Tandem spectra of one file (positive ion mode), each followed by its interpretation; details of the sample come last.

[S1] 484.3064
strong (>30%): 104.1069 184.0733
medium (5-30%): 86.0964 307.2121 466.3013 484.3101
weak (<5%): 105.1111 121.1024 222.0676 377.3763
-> Tentatively the lipid LPC 14:0;O (C22H46NO8P, [M+H]+). Estimated probability 0.94. tR 3.6 min.
Fragment ions: 184.0733 C5H15NO4P+; 104.1069 C5H14NO+; 86.0964 C5H12N+

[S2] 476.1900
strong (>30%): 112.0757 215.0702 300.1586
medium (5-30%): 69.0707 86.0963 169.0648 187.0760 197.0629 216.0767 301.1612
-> C24H30NO9+; most likely C24H29NO9 as [M+H]+. No structure assigned. Estimated probability 0.84. tR 3.4 min.
Fragment ions: 300.1586 C18H22NO3+ (C6H8O6 lost); 215.0702 C13H11O3+; 187.0760 C12H11O2+; 169.0648 C12H9O+; 112.0757 C6H10NO+; 86.0963 C5H12N+; 69.0707 C5H9+

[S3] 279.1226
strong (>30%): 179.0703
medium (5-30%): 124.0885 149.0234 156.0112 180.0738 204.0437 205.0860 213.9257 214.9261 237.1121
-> C15H19O5+; most likely C15H18O5 as [M+H]+. No structure assigned. Estimated probability 0.79. tR 3.6 min.
Fragment ions: 237.1121 C13H17O4+ (C2H2O lost); 205.0860 C12H13O3+ (C3H6O2 lost); 179.0703 C10H11O3+ (C5H8O2 lost); 149.0234 C8H5O3+ (C7H14O2 lost)

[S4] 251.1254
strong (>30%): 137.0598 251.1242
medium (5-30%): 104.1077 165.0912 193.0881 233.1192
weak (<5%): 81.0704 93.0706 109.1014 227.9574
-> Best ion formula, uncertain: C12H20NaO4+. Estimated probability 0.62. tR 3.2 min.
Fragment ions: 251.1242 precursor; 165.0912 C10H13O2+ (C2H7NaO2 lost); 137.0598 C8H9O2+ (C4H11NaO2 lost); 109.1014 C8H13+ (C4H7NaO4 lost); 93.0706 C7H9+ (C5H11NaO4 lost); 81.0704 C6H9+ (C6H11NaO4 lost)

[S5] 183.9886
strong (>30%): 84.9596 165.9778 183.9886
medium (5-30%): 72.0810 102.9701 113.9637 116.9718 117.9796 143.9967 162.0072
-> Reads as inorganic or metal-containing ion. Estimated probability 0.80. tR 3.3 min.

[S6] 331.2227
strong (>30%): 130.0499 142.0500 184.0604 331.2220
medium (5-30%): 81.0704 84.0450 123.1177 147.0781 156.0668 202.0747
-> C16H31N2O5+; most likely C16H30N2O5 as [M+H]+. No structure assigned. tR 3.3 min.

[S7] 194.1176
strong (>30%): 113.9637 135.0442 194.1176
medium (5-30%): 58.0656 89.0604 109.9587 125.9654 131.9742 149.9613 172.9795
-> Best ion formula, uncertain: C11H16NO2+. tR 3.5 min.

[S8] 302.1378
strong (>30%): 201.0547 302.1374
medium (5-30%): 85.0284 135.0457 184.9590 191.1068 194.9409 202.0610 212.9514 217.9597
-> Best ion formula, uncertain: C17H20NO4+. Class: Benzodioxoles. Estimated probability 0.74. tR 3.4 min.
Fragment ions: 302.1374 precursor; 201.0547 C12H9O3+ (C5H11NO lost); 191.1068 C12H15O2+ (C5H5NO2 lost); 85.0284 C4H5O2+

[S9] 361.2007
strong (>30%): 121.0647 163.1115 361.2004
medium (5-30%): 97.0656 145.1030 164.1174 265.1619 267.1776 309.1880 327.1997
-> Tentatively Cortisone, CC12CCC(=O)C=C1CCC1C2C(=O)CC2(C)C1CCC2(O)C(=O)CO (C21H28O5, [M+H]+). Estimated probability 0.55. tR 3.2 min.
Fragment ions: 361.2004 precursor; 163.1115 C11H15O+ (C10H14O4 lost); 121.0647 C8H9O+; 97.0656 C6H9O+
Candidates for C21H28O5 [M+H]+, with the chance of each: Cortisone, CC12CCC(=O)C=C1CCC1C2C(=O)CC2(C)C1CCC2(O)C(=O)CO 0.55; aldosterone hemiacetal, CC12CCC(=O)C=C1CCC1C2C2CC3(C(O)O2)C(C(=O)CO)CCC13 0.07; Cinerin ii, CC=CCC1=C(C)C(OC(=O)C2C(C=C(C)C(=O)OC)C2(C)C)CC1=O 0.04; CC12CCC(=O)C=C1CCC1C2C(=O)CC2(CO)C(C(=O)CO)CCC12 (in silico) 0.03; other 0.31

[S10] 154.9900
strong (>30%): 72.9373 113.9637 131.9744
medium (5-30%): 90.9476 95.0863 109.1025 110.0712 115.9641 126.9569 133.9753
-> Reads as inorganic or metal-containing ion. Estimated probability 0.80. tR 3.3 min.

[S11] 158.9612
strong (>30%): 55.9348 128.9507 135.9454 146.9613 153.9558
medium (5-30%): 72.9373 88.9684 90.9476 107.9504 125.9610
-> Reads as inorganic or metal-containing ion. Estimated probability 0.80. tR 3.2 min.

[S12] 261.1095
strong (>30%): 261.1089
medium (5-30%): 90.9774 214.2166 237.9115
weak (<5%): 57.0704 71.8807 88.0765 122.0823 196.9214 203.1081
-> Reads as inorganic or metal-containing ion. A better scan would help confirm this. Estimated probability 0.78. tR 3.6 min.

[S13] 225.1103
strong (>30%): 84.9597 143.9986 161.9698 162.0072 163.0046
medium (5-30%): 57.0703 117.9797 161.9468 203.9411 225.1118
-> The ion is C10H18NaO4+. This ion alone may not settle the call. Some main peaks are unassigned, so the spectrum may be mixed. tR 3.4 min.

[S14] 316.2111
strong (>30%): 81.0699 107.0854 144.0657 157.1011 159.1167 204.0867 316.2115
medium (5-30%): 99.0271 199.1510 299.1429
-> Best ion formula, uncertain: C16H30NO5+. Estimated probability 0.84. tR 3.4 min.
Fragment ions: 316.2115 precursor; 204.0867 C8H14NO5+ (C8H16 lost); 159.1167 C12H15+ (C4H15NO5 lost); 157.1011 C12H13+ (C4H17NO5 lost); 107.0854 C8H11+; 81.0699 C6H9+

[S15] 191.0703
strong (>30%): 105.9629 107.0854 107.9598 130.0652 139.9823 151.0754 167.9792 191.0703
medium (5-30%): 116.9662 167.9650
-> The ion is C11H11O3+. Some main peaks are unassigned, so the spectrum may be mixed. tR 3.5 min.

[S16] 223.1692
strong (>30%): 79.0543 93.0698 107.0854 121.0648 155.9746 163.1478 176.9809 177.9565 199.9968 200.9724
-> The ion is C14H23O2+. tR 3.4 min.

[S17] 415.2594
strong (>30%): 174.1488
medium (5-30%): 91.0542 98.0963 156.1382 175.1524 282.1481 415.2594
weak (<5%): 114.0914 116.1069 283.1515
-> Candidate ion formulas, none certain: C24H35N2O4+, score 0.59. If right, neutral C24H34N2O4, [M+H]+. Assuming C24H35N2O4+: fragment formulas: 282.1481 C18H20NO2+, 174.1488 C9H20NO2+, 156.1382 C9H18NO+, 116.1069 C6H14NO+, 98.0963 C6H12N+, 91.0542 C7H7+. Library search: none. tR 3.6 min.

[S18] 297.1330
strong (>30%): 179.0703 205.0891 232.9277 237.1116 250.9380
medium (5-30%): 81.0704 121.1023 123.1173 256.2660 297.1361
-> C15H21O6+; most likely C15H20O6 as [M+H]+. No structure assigned. tR 3.6 min.

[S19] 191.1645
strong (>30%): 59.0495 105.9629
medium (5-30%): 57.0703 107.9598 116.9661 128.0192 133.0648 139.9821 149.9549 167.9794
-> Best ion formula, uncertain: C10H23O3+. Some main peaks are unassigned, so the spectrum may be mixed. tR 3.4 min.

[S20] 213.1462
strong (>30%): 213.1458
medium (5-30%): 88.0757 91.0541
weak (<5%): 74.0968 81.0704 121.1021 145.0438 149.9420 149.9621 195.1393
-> The ion is C10H22NaO3+. This ion alone may not settle the call. tR 3.4 min.

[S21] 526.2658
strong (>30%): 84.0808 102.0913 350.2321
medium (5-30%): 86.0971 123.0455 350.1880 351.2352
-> Neutral losses: C6H8O6 to 350.2321. By mass alone: 86.0971 C5H12N+, 84.0808 C5H10N+. No confident formula. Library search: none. tR 3.3 min.

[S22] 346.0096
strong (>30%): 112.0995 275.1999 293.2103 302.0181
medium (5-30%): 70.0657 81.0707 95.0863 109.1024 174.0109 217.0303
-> By mass alone: 95.0863 C7H11+, 81.0707 C6H9+, 70.0657 C4H8N+. No confident formula. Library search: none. tR 3.6 min.

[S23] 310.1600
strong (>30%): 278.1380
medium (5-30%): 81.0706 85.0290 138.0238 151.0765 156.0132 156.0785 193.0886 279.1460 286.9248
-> By mass alone: 85.0290 C4H5O2+, 81.0706 C6H9+. No confident formula. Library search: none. tR 3.4 min.

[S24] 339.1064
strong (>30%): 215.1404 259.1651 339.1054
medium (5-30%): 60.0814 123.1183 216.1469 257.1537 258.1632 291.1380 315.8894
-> By mass alone: 60.0814 C3H10N+. No confident formula. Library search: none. tR 3.5 min.

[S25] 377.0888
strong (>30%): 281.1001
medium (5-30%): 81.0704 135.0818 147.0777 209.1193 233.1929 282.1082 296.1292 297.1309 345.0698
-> C14H18N4NaO5S+; most likely C14H18N4O5S as [M+Na]+. No structure assigned. This ion alone may not settle the call. Estimated probability 0.89. tR 3.4 min.
Fragment ions: 282.1082 C12H16N3O5+ (C2H2NNaS lost); 281.1001 C13H14N4NaO2+ (CH4O3S lost); 147.0777 C8H12NaO+; 81.0704 C6H9+

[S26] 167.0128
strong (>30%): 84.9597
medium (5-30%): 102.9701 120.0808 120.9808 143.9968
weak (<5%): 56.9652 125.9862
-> Reads as inorganic or metal-containing ion. Estimated probability 0.80. tR 3.3 min.

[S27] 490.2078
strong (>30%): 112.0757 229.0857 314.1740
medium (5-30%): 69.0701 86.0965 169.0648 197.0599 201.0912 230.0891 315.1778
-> C25H32NO9+; most likely C25H31NO9 as [M+H]+. No structure assigned. Class: Organooxygen compounds. Estimated probability 0.89. tR 3.5 min.
Fragment ions: 314.1740 C19H24NO3+ (C6H8O6 lost); 229.0857 C14H13O3+; 201.0912 C13H13O2+; 197.0599 C13H9O2+; 169.0648 C12H9O+; 112.0757 C6H10NO+; 86.0965 C5H12N+; 69.0701 C5H9+
Candidates for C25H31NO9 [M+H]+, with the chance of each: COc1cc(C=CC=CC=CC(=O)N2CCCCC2)ccc1OC1OC(C(=O)O)C(O)C(O)C1O (in silico) 0.15; other 0.85

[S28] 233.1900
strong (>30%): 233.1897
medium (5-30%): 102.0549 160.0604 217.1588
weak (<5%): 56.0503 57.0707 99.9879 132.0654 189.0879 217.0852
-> Best ion formula, uncertain: C16H25O+. The call may need more than this one scan. tR 3.5 min.

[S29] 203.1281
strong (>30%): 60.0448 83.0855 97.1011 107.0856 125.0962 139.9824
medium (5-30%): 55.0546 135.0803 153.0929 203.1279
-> Tentatively Sebacic acid, O=C(O)CCCCCCCCC(=O)O or a related isomer (C10H18O4, [M+H]+). Estimated probability 0.65. tR 3.4 min.
Fragment ions: 203.1279 precursor; 135.0803 C9H11O+ (CH8O3 lost); 125.0962 C8H13O+ (C2H6O3 lost); 107.0856 C8H11+ (C2H8O4 lost); 97.1011 C7H13+ (C3H6O4 lost); 83.0855 C6H11+ (C4H8O4 lost); 55.0546 C4H7+ (C6H12O4 lost)
Candidates for C10H18O4 [M+H]+, with the chance of each: COC(=O)CCCCCCCC(=O)O 0.30; Sebacic acid, O=C(O)CCCCCCCCC(=O)O 0.13; other 0.57

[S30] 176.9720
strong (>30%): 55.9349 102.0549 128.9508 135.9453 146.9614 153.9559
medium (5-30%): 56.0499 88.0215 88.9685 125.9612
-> Reads as inorganic or metal-containing ion. Estimated probability 0.80. tR 3.4 min.

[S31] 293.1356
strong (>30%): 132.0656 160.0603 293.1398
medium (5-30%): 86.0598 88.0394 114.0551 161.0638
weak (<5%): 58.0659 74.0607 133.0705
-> By mass alone: 132.0656 C5H10NO3+, 114.0551 C5H8NO2+, 88.0394 C3H6NO2+, 86.0598 C4H8NO+. No confident formula. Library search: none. tR 3.4 min.

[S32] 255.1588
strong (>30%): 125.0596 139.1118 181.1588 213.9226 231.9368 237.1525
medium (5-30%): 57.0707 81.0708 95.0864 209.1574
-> Best ion formula, uncertain: C14H23O4+. tR 3.6 min.

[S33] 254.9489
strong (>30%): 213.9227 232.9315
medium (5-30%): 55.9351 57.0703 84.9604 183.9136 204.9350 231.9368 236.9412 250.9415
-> Reads as inorganic or metal-containing ion. A better scan would help confirm this. Estimated probability 0.78. tR 3.5 min.

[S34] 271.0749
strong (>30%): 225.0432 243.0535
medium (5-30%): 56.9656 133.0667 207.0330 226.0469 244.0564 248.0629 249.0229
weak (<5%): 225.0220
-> Reads as siloxane background ion. Estimated probability 0.95. tR 3.5 min.

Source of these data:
Source: Homo sapiens
MS platform: Q Exactive
Preparation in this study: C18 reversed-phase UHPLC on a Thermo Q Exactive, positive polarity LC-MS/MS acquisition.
Method: C18 RP-UHPLC, positive mode, Q Exactive
Material: blood plasma
Data set: ONR HumanStudy
